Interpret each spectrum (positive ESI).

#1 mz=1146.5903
{"moz": [83.0497,89.0602,111.0443,127.0755,129.0547,137.0597,155.0702,156.0736,173.0808,199.0964,217.1070,261.1331,389.1803,433.2066], "abundance": [0.073,0.103,0.173,0.047,0.050,0.066,1.000,0.087,0.321,0.053,0.234,0.071,0.054,0.055], "ion": ["C5H7O+","C4H9O2+","C6H7O2+","C7H11O2+","C6H9O3+","C8H9O2+","","","","C10H15O4+","C10H17O5+","C12H21O6+","C18H29O9+","C20H33O10+"]}
Which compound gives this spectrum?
Ion C52H92NO26+, likely [2M+NH4]+ of C26H44O13; structure open. Class: Carboxylic acids and derivatives. This ion alone may not settle the call. Elutes at 5.4 min.

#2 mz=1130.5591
{"moz": [83.0497,111.0443,115.0756,129.0547,143.0702,155.0702,156.0736,161.0807,173.0808,187.0964,217.1069,403.1959,433.2067,649.3062], "abundance": [0.081,0.263,0.064,0.076,0.072,1.000,0.083,0.076,0.191,0.285,0.263,0.092,0.156,0.084], "ion": ["C5H7O+","C6H7O2+","C6H11O2+","C6H9O3+","C7H11O3+","","","C7H13O4+","","C9H15O4+","C10H17O5+","C19H31O9+","C20H33O10+","C30H49O15+"]}
Identity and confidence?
Ion formula probably C51H88NO26+. Elutes at 5.6 min.

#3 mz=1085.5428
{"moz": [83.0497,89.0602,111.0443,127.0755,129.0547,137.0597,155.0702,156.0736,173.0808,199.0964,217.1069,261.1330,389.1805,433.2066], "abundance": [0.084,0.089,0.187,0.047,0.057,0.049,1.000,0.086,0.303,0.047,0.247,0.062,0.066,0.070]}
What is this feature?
By mass alone: 89.0602 C4H9O2+, 83.0497 C5H7O+. No formula scored well. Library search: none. Elutes at 5.5 min.

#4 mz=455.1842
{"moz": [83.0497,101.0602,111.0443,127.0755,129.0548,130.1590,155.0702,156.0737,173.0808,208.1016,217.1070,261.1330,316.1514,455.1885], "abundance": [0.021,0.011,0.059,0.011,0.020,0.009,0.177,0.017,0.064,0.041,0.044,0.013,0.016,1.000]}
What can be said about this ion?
By mass alone: 130.1590 C8H20N+, 101.0602 C5H9O2+, 83.0497 C5H7O+. No formula scored well. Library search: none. Elutes at 5.6 min.

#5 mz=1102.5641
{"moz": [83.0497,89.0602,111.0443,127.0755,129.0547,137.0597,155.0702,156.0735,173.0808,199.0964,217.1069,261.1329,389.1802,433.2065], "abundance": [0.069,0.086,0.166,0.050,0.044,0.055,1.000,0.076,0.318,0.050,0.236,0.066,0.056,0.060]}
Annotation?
By mass alone: 89.0602 C4H9O2+, 83.0497 C5H7O+. No formula scored well. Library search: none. Elutes at 5.5 min.

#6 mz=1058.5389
{"moz": [83.0497,89.0602,111.0443,127.0755,129.0547,137.0597,155.0702,156.0736,173.0808,199.0964,217.1069,261.1330,389.1802,433.2065], "abundance": [0.071,0.078,0.155,0.044,0.052,0.046,1.000,0.082,0.327,0.053,0.235,0.060,0.056,0.055], "ion": ["C5H7O+","C4H9O2+","C6H7O2+","C7H11O2+","C6H9O3+","C8H9O2+","","","","C10H15O4+","C10H17O5+","C12H21O6+","C18H29O9+","C20H33O10+"]}
What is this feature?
Ion formula probably C48H84NO24+. Elutes at 5.5 min.

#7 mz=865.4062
{"moz": [83.0497,111.0443,127.0754,155.0702,156.0736,173.0808,217.1069,389.1802,433.2065,865.4050], "abundance": [0.072,0.172,0.045,1.000,0.083,0.209,0.228,0.048,0.059,0.049], "ion": ["C5H7O+","C6H7O2+","C7H11O2+","","","","C10H17O5+","C18H29O9+","C20H33O10+","precursor"]}
Identity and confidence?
Ion formula probably C40H65O20+. Elutes at 5.5 min.

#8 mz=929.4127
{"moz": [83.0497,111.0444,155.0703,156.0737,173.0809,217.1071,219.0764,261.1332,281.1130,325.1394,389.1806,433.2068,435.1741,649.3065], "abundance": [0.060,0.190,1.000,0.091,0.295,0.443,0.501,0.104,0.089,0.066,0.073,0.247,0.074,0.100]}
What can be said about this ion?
By mass alone: 83.0497 C5H7O+. No formula scored well. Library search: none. Elutes at 5.4 min.

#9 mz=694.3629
{"moz": [83.0497,89.0603,111.0444,129.0548,155.0703,156.0737,173.0809,217.1071,261.1334,389.1804,633.3124,649.3067,677.3378,678.3408], "abundance": [0.069,0.049,0.226,0.118,1.000,0.091,0.510,0.329,0.076,0.063,0.063,0.070,0.142,0.069], "ion": ["C5H7O+","C4H9O2+","C6H7O2+","C6H9O3+","","","","C10H17O5+","C12H21O6+","C18H29O9+","C30H49O14+ (C2H7NO lost)","C30H49O15+ (C2H7N lost)","C32H53O15+ (NH3 lost)",""]}
What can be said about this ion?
Ion formula probably C32H56NO15+. Elutes at 5.4 min.

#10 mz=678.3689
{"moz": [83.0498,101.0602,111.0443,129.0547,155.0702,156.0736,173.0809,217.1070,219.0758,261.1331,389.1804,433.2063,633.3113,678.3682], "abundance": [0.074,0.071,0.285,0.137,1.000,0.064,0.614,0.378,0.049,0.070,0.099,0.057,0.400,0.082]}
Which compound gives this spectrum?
Precursor loses C2H7N to 633.3113. Tentative formulas, best first: C32H56NO14+, score 0.55. Under C32H56NO14+: assigned ions: 633.3113 C30H49O14+, 433.2063 C20H33O10+, 389.1804 C18H29O9+, 261.1331 C12H21O6+, 217.1070 C10H17O5+, 129.0547 C6H9O3+, 111.0443 C6H7O2+, 101.0602 C5H9O2+, 83.0498 C5H7O+. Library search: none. Elutes at 5.3 min.

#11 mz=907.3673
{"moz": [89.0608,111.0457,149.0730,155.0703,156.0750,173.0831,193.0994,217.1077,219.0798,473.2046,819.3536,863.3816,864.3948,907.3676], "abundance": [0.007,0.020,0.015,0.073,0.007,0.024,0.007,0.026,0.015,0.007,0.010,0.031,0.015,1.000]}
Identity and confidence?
Precursor loses CO2 to 863.3816. By mass alone: 89.0608 C4H9O2+. No formula scored well. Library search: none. Elutes at 5.4 min.

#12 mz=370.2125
{"moz": [123.0806,124.0839,149.0710,192.0767,193.0803,268.2633,297.1232,298.1265,314.1497,315.1526], "abundance": [1.000,0.095,0.057,0.736,0.079,0.154,0.138,0.035,0.180,0.043], "ion": ["C8H11O+","","C8H9N2O+","C9H10N3O2+","","","C17H17N2O3+ (C4H11N lost)","","C17H20N3O3+ (C4H8 lost)",""]}
Identity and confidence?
Ion C21H28N3O3+, likely [M+H]+ of C21H27N3O3; structure open. Elutes at 5.4 min.

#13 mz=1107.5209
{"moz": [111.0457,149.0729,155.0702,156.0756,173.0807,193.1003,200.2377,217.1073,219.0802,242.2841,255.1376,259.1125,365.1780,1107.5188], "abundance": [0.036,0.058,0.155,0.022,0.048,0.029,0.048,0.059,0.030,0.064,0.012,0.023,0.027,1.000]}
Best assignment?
No formula scored well. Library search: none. Elutes at 5.5 min.

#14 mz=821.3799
{"moz": [83.0497,111.0443,127.0755,155.0702,156.0736,173.0808,199.0965,217.1069,218.1104,389.1803,433.2067,821.3804], "abundance": [0.067,0.177,0.039,1.000,0.082,0.319,0.032,0.302,0.034,0.102,0.086,0.065], "ion": ["C5H7O+","C6H7O2+","","","","","","C10H17O5+","","C18H29O9+","C20H33O10+","precursor"]}
Identity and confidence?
Ion formula probably C38H61O19+. Elutes at 5.5 min.
Possible structures for C38H60O19 [M+H]+ (probability): O=C1CCCCC(=O)OCCOCCOC(=O)CCCCC(=O)OCCOC(=O)CCCCC(=O)OCCOCCOC(=O)CCCCC(=O)OCCOCCO1 (in silico) 0.18 | other 0.82

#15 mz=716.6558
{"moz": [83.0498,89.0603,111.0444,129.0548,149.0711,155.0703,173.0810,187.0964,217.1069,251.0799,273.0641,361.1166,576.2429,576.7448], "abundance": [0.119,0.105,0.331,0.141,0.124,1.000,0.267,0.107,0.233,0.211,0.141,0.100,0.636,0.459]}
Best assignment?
By mass alone: 89.0603 C4H9O2+, 83.0498 C5H7O+. No formula scored well. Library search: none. Elutes at 5.6 min.

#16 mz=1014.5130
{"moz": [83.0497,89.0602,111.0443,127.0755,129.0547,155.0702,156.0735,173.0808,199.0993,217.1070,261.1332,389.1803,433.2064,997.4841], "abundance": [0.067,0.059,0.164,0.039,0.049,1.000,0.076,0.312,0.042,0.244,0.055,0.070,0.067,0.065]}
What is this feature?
By mass alone: 89.0602 C4H9O2+, 83.0497 C5H7O+. No formula scored well. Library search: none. Elutes at 5.5 min.

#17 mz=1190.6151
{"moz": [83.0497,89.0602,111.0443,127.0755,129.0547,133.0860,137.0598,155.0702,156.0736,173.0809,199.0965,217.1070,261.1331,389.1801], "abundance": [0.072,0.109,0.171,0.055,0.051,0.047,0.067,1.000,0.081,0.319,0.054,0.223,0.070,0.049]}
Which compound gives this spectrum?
By mass alone: 89.0602 C4H9O2+, 83.0497 C5H7O+. No formula scored well. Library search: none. Elutes at 5.4 min.

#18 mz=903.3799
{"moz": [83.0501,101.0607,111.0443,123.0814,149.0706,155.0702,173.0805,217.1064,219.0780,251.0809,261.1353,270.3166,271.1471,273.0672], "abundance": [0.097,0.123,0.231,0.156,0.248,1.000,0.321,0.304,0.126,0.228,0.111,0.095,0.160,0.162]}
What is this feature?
By mass alone: 123.0814 C8H11O+, 101.0607 C5H9O2+, 83.0501 C5H7O+. No formula scored well. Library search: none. Elutes at 5.6 min.

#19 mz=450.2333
{"moz": [83.0497,111.0443,129.0548,155.0702,156.0737,173.0809,217.1070,251.0801,261.1329,311.2578,389.1805,430.1672,433.2068,434.2102], "abundance": [0.063,0.156,0.052,1.000,0.091,0.240,0.193,0.054,0.037,0.054,0.087,0.052,0.602,0.175], "ion": ["C5H7O+","C6H7O2+","C6H9O3+","","","","C10H17O5+","","","","C18H29O9+ (C2H7NO lost)","","C20H33O10+ (NH3 lost)",""]}
Which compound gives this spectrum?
[M+NH4]+ of C20H32O10, probably 1,4,7,14,17,20-hexaoxacyclohexacosane-8,13,21,26-tetrone, O=C1CCCCC(=O)OCCOCCOC(=O)CCCCC(=O)OCCOCCO1. Class: Carboxylic acids and derivatives. Elutes at 5.6 min.
Possible structures for C20H32O10 [M+NH4]+ (probability): 1,4,7,14,17,20-hexaoxacyclohexacosane-8,13,21,26-tetrone, O=C1CCCCC(=O)OCCOCCOC(=O)CCCCC(=O)OCCOCCO1 0.73 | other 0.27

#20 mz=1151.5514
{"moz": [111.0451,149.0725,155.0703,156.0744,173.0832,217.1080,254.0854,259.1077,365.1769,568.8405,620.0090,831.3668,1066.3682,1151.5454], "abundance": [0.010,0.011,0.084,0.023,0.038,0.022,0.007,0.008,0.008,0.008,0.008,0.008,0.008,1.000], "ion": ["C6H7O2+","","","","","C10H17O5+","","","C23H25O4+","","","","","precursor"]}
Annotation?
Ion formula probably C52H88NaO26+. This ion alone may not settle the call. Elutes at 5.5 min.

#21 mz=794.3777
{"moz": [83.0497,111.0443,127.0754,129.0547,155.0702,156.0736,173.0808,174.0841,217.1069,345.1541,389.1803,433.2065,777.3533,778.3563], "abundance": [0.065,0.154,0.043,0.048,1.000,0.087,0.541,0.047,0.285,0.058,0.172,0.040,0.192,0.094], "ion": ["C5H7O+","C6H7O2+","C7H11O2+","C6H9O3+","","","","","C10H17O5+","C16H25O8+","C18H29O9+","","C36H57O18+ (NH3 lost)",""]}
Annotation?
Ion formula probably C36H60NO18+. Elutes at 5.5 min.

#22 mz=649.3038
{"moz": [83.0497,101.0601,111.0443,127.0755,129.0547,155.0702,156.0736,173.0808,208.1016,217.1069,218.1104,389.1803,433.2066,649.3060], "abundance": [0.073,0.031,0.162,0.050,0.048,1.000,0.094,0.242,0.032,0.279,0.033,0.037,0.033,0.122], "ion": ["C5H7O+","","C6H7O2+","C7H11O2+","C6H9O3+","","","","","C10H17O5+","","","","precursor"]}
What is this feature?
Ion formula probably C30H49O15+. Elutes at 5.5 min.
Possible structures for C30H48O15 [M+H]+ (probability): O=C1CCCCC(=O)OCCOCCOC(=O)CCCCC(=O)OCCOCCOC(=O)CCCCC(=O)OCCOCCO1 (in silico) 0.22 | other 0.78

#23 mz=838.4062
{"moz": [83.0497,111.0443,127.0754,129.0547,155.0702,156.0736,173.0808,199.0963,217.1069,218.1104,389.1803,433.2065,821.3797,822.3826], "abundance": [0.061,0.173,0.041,0.030,1.000,0.082,0.310,0.031,0.282,0.031,0.078,0.072,0.134,0.079], "ion": ["C5H7O+","C6H7O2+","C7H11O2+","","","","","","C10H17O5+","","C18H29O9+","C20H33O10+","C38H61O19+ (NH3 lost)","C37H60NO19+ (CH4 lost)"]}
Which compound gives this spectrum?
Ion C38H64NO19+, likely [M+NH4]+ of C38H60O19; structure open. Elutes at 5.5 min.

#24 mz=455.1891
{"moz": [83.0498,101.0601,111.0444,129.0563,155.0703,156.0759,173.0809,208.1019,217.1067,255.0734,259.0791,261.1067,261.1370,455.1886], "abundance": [0.021,0.012,0.053,0.018,0.146,0.016,0.044,0.037,0.029,0.009,0.016,0.024,0.011,1.000], "ion": ["C5H7O+","C5H9O2+","C6H7O2+","","","","","","C10H17O5+","","C9H16NaO7+","","","precursor"]}
Annotation?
[M+Na]+ of C20H32O10; a weak lead is 1,4,7,14,17,20-hexaoxacyclohexacosane-8,13,21,26-tetrone, O=C1CCCCC(=O)OCCOCCOC(=O)CCCCC(=O)OCCOCCO1 or something close to it. This ion alone may not settle the call. Elutes at 5.4 min.

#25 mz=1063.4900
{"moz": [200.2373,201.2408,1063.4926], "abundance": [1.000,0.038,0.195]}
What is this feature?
Ion formula probably C48H80NaO24+. This ion alone may not settle the call. Some main peaks are unassigned, so the spectrum may be mixed. Elutes at 5.5 min.

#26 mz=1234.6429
{"moz": [83.0497,89.0602,111.0443,127.0755,129.0547,133.0860,137.0597,155.0702,156.0736,173.0809,199.0964,217.1070,261.1331,433.2068], "abundance": [0.072,0.126,0.168,0.052,0.057,0.061,0.066,1.000,0.079,0.333,0.063,0.245,0.090,0.056], "ion": ["C5H7O+","C4H9O2+","C6H7O2+","C7H11O2+","C6H9O3+","","C8H9O2+","","","","C10H15O4+","C10H17O5+","C12H21O6+","C20H33O10+"]}
What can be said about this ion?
Ion formula probably C56H100NO28+. This ion alone may not settle the call. Elutes at 5.4 min.

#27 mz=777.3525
{"moz": [83.0497,101.0601,111.0443,127.0755,129.0547,155.0702,156.0736,173.0808,174.0841,217.1069,345.1540,389.1802,433.2068,777.3528], "abundance": [0.075,0.032,0.188,0.052,0.047,1.000,0.089,0.507,0.049,0.260,0.053,0.145,0.032,0.051], "ion": ["C5H7O+","","C6H7O2+","C7H11O2+","C6H9O3+","","","","","C10H17O5+","C16H25O8+","C18H29O9+","","precursor"]}
Which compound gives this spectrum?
Ion C36H57O18+, likely [2M+H]+ of C18H28O9; structure open. This ion alone may not settle the call. Elutes at 5.5 min.

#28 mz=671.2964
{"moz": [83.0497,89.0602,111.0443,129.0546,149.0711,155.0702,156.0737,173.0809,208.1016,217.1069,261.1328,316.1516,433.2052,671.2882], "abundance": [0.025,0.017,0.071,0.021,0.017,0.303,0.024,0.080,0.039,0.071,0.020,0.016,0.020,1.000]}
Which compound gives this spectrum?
By mass alone: 89.0602 C4H9O2+, 83.0497 C5H7O+. No formula scored well. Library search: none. Elutes at 5.5 min.

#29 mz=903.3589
{"moz": [101.0610,111.0454,155.0703,156.0757,173.0811,217.1109,219.0797,251.0848,273.0696,361.1211,433.2122,903.3615], "abundance": [0.006,0.011,0.060,0.012,0.024,0.023,0.012,0.023,0.019,0.006,0.012,1.000], "ion": ["C5H9O2+","","","","","","C11H16KO2+","C15H16KO+","","C21H22KO3+","","precursor"]}
Which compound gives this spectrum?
Ion formula probably C40H64KO20+. This ion alone may not settle the call. Elutes at 5.5 min.

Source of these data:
Sample origin: Homo sapiens
Instrument: Q Exactive
Study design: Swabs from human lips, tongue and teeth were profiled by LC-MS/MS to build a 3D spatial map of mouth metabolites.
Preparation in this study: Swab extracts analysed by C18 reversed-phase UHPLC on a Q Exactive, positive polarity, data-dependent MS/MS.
Method: C18 RP-UHPLC, Q Exactive, positive mode
Material: mouth swab
Data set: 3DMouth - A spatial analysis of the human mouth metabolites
Keywords: Human, Swab, Mouth, Teeth
